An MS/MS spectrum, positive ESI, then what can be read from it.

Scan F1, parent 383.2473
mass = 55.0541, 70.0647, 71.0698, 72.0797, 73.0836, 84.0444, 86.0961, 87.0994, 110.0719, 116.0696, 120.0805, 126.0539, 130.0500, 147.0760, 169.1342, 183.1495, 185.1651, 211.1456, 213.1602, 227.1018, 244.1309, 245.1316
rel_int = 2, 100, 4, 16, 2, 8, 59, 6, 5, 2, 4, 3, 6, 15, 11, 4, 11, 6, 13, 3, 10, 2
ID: Fragments with one fitting formula: 147.0760 C5H11N2O3+, 130.0500 C5H8NO3+, 86.0961 C5H12N+, 84.0444 C4H6NO+, 70.0647 C4H8N+. Elutes at 9.3 min.

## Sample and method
Source: Pseudomonas aeruginosa
Mass spectrometer: timsTOF Pro
Preparation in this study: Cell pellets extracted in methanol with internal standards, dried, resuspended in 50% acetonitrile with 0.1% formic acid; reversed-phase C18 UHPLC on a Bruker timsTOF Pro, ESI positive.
Sample: medium: LB medium; material: bacterial cell pellet; strain: isolate ESP083; method: reversed-phase C18 LC-MS, ESI positive, timsTOF Pro; extract: methanol; time: grown to OD600 about 2
Project: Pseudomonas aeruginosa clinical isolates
Tags: Pseudomonas aeruginosa
